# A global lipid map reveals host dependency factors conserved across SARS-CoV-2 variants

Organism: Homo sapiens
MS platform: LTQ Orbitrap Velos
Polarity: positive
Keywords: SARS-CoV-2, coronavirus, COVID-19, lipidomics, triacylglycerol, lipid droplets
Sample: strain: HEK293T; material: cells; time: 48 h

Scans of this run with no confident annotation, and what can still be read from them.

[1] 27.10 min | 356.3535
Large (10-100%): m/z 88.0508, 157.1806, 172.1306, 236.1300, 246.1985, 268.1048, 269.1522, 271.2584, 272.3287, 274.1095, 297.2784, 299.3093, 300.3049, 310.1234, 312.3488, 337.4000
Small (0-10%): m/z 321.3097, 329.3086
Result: Best ion formula, uncertain: C22H46NO2+. Some main peaks are unassigned, so the spectrum may be mixed.

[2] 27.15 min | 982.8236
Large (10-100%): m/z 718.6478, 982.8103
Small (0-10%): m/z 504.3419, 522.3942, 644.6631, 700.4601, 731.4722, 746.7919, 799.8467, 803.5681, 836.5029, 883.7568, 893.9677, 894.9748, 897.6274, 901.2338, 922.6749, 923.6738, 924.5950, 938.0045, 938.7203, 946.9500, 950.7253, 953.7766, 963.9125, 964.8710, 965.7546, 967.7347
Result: Composition C58H113NO8P+; not identified further. This ion alone may not settle the call.

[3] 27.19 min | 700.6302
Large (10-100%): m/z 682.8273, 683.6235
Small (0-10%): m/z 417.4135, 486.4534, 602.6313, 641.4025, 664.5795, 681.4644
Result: Best ion formula, uncertain: C42H86NO4S+. This scan alone may not settle the call.

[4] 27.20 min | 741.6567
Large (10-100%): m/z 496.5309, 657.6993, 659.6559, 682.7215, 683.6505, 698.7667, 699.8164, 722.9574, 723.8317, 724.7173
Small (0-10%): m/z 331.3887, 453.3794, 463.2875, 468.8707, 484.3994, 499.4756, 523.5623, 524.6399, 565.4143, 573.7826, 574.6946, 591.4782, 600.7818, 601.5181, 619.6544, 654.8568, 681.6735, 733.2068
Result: Best ion formula, uncertain: C44H89N2O4S+. This ion alone may not settle the call.

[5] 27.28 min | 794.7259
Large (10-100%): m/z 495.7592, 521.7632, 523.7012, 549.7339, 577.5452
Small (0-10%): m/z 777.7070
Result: Best ion formula, uncertain: C49H96NO6+. This scan alone may not settle the call. Some main peaks are unassigned, so the spectrum may be mixed.

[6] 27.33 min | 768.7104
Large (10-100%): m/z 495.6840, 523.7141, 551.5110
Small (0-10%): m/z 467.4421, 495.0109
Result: Best ion formula, uncertain: C47H94NO6+.

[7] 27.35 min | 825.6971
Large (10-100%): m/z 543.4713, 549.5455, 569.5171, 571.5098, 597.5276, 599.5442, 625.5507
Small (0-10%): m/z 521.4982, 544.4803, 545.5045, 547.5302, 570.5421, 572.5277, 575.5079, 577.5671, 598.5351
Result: C51H94NaO6+; most likely C51H94O6 as [M+Na]+. No structure assigned. Likely class: Glycerolipids. This scan alone may not settle the call.
Peak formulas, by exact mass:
569.5171 C35H69O5+
575.5079 C37H67O4+
597.5276 C40H69O3+
599.5442 C40H71O3+

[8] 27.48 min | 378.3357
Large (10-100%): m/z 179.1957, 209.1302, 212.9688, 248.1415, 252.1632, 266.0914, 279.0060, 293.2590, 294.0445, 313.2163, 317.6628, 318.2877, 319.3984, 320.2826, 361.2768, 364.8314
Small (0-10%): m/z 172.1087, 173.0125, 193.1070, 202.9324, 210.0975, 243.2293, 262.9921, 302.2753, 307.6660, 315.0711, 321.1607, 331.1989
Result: Composition C22H45NNaO2+; not identified further. This ion alone may not settle the call. Some main peaks are unassigned, so the spectrum may be mixed.

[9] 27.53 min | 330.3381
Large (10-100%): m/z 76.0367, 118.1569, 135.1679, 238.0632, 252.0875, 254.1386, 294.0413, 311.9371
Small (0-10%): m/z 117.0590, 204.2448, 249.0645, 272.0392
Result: Best ion formula, uncertain: C20H44NO2+. Some main peaks are unassigned, so the spectrum may be mixed.

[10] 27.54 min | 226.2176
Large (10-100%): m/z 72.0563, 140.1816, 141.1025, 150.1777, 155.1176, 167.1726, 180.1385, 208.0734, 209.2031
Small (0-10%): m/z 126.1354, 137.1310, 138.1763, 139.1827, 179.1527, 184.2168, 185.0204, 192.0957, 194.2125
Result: Best ion formula, uncertain: C14H28NO+. This scan alone may not settle the call. Some main peaks are unassigned, so the spectrum may be mixed.

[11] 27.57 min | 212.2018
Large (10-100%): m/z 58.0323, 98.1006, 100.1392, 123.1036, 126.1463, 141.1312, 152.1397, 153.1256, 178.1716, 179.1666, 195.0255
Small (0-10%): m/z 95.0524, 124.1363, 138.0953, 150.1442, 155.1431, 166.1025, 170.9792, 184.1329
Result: Best ion formula, uncertain: C13H26NO+. Some main peaks are unassigned, so the spectrum may be mixed.

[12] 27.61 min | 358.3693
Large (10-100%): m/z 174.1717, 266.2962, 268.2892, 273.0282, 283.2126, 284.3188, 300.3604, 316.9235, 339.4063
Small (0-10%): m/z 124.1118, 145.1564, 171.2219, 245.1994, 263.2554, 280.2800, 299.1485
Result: Best ion formula, uncertain: C22H48NO2+.

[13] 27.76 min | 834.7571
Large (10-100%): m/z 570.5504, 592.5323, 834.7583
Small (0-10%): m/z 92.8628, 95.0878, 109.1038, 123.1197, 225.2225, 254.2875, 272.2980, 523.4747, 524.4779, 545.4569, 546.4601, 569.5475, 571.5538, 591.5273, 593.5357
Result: Best ion formula, uncertain: C52H100NO6+. This scan alone may not settle the call.
Peak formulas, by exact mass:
225.2225 C15H29O+
523.4747 C33H63O4+
570.5504 C35H72NO4+
592.5323 C37H70NO4+
834.7583 C52H100NO6+ precursor

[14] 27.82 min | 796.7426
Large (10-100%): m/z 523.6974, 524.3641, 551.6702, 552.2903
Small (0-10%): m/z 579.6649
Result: Best ion formula, uncertain: C49H98NO6+.

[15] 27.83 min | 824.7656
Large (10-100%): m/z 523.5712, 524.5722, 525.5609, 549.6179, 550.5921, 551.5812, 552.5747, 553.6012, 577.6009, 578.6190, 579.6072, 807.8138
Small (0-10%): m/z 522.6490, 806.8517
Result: Best ion formula, uncertain: C51H100NO6+. The selected precursor is its M+2 isotope peak.

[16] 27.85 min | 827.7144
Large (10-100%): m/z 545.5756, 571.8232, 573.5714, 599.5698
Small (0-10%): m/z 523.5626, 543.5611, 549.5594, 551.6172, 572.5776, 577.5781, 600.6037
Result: Composition C51H96NaO6+; not identified further. This scan alone may not settle the call. Some main peaks are unassigned, so the spectrum may be mixed.

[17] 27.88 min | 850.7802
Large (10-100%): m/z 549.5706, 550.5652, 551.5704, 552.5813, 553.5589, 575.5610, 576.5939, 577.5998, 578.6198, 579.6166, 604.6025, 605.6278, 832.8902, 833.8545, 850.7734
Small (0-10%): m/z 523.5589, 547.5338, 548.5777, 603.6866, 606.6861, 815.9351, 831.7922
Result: Best ion formula, uncertain: C53H102NO6+. The selected precursor is its M+2 isotope peak.

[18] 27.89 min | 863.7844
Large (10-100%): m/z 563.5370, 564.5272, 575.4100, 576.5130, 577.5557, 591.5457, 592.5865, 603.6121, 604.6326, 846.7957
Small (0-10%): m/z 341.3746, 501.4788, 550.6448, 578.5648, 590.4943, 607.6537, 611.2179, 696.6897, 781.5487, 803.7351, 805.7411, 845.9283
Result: Best ion formula, uncertain: C53H103N2O6+. This ion alone may not settle the call.

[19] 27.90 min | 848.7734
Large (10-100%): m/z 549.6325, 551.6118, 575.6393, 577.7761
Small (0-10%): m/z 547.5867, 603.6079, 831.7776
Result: Best ion formula, uncertain: C53H102NO6+.
